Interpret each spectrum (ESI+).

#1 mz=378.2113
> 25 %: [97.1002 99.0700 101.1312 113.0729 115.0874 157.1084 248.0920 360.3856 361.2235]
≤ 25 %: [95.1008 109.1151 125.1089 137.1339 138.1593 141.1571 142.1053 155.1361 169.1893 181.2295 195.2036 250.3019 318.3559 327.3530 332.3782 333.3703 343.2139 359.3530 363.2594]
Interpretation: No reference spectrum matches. No formula scored well. Small ions: 157.1084 C6H13N4O+. Elutes at 1025 s.

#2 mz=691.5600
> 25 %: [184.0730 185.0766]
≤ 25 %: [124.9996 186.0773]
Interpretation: Reads as inorganic or metal-containing ion. A better scan would help confirm this. Confidence 0.76. Elutes at 1030 s.

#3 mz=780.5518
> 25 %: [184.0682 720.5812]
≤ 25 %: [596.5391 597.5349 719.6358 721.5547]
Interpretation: Ion formula probably C44H79NO8P+. A better scan would help confirm this. Some main peaks are unassigned, so the spectrum may be mixed. Elutes at 1037 s.

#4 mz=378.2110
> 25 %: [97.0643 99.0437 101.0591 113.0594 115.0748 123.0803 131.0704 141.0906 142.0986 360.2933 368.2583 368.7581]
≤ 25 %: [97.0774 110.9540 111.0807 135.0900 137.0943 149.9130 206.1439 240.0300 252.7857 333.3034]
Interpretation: Ion formula probably C17H32NO8+. This spectrum alone may not be enough to confirm it. Confidence 0.64. Elutes at 1049 s.

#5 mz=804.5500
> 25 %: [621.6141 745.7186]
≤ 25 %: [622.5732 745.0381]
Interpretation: The ion is C44H80NNaO8P+. A better scan would help confirm this. Some main peaks are unassigned, so the spectrum may be mixed. Elutes at 1056 s.

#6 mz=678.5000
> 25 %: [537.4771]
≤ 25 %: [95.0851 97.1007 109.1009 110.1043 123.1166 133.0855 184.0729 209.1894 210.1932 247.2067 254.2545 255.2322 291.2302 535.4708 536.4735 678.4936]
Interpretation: Reads as inorganic or metal-containing ion. A better scan would help confirm this. Confidence 0.77. Elutes at 1089 s.

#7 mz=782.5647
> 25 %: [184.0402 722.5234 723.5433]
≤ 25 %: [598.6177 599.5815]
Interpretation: Ion formula probably C42H82NNaO8P+. Elutes at 1140 s.

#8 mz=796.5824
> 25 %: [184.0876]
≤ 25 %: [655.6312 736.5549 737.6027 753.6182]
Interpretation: Ion formula probably C45H83NO8P+. Elutes at 1192 s.

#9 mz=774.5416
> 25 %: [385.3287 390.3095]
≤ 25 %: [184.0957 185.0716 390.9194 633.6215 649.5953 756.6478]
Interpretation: The ion is C45H77NO7P+. A better scan would help confirm this. Elutes at 1195 s.

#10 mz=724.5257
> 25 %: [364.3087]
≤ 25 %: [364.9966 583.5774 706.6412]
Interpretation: Ion formula probably C41H75NO7P+. Class: Glycerophospholipids. A better scan would help confirm this. Confidence 0.79. Elutes at 1212 s.

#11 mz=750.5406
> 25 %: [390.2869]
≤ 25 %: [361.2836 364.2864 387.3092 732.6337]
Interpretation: Ion formula probably C43H77NO7P+. A better scan would help confirm this. Elutes at 1231 s.

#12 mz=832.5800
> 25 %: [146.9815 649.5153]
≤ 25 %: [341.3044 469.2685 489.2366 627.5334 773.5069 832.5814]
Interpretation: Fragment formulas: 773.5069 C43H75NaO8P+, 627.5334 C41H71O4+, 489.2366 C25H39NaO6P+, 341.3044 C21H41O3+, 146.9815 C2H5NaO4P+. A weak lead: PC 38:4, C46H84NO8P, [M+Na]+. Confidence 0.50. Elutes at 1251 s.

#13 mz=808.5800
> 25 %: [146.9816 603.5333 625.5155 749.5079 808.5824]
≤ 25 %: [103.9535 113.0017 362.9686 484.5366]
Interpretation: Assigned ions: 749.5079 C41H75NaO8P+, 146.9816 C2H5NaO4P+. Ion formula probably C44H84NNaO8P+. Class: Glycerophospholipids. Confidence 0.64. Elutes at 1255 s.

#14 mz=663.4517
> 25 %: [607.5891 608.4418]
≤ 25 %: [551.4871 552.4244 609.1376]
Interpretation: The ion is C42H64O4P+. A better scan would help confirm this. Some main peaks are unassigned, so the spectrum may be mixed. Elutes at 1270 s.

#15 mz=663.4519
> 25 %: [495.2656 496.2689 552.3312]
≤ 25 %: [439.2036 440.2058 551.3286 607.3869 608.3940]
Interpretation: Assigned ions: 551.3286 C34H48O4P+, 495.2656 C30H40O4P+, 439.2036 C26H32O4P+. Likely Tris(2,4-di-tert-butylphenyl)phosphate, CC(C)(C)c1ccc(OP(=O)(Oc2ccc(C(C)(C)C)cc2C(C)(C)C)Oc2ccc(C(C)(C)C)cc2C(C)(C)C)c(C(C)(C)C)c1 (C42H63O4P, [M+H]+). Elutes at 1280 s.

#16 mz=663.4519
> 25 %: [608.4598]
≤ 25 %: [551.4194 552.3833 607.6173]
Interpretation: The ion is C42H64O4P+. A better scan would help confirm this. Some main peaks are unassigned, so the spectrum may be mixed. Elutes at 1280 s.

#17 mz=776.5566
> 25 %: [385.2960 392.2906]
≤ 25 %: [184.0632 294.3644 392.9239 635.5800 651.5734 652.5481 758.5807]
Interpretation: Ion formula probably C45H79NO7P+. Class: Glycerophospholipids. Confidence 0.81. Elutes at 1291 s.

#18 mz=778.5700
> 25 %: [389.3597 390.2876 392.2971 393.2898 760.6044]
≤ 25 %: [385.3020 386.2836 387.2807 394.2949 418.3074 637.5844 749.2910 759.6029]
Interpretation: The ion is C45H81NO7P+. Class: Glycerophospholipids. A better scan would help confirm this. Confidence 0.93. Elutes at 1298 s.

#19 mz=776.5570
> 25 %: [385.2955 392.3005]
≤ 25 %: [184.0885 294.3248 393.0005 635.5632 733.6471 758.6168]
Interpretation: Ion formula probably C45H79NO7P+. Elutes at 1299 s.

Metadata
Source: Homo sapiens
Instrument: LTQ Velos ETD
This injection: material: blood plasma; method: LC-MS/MS lipidomics positive mode; clinical group: reference population, no known metabolic disease
Study: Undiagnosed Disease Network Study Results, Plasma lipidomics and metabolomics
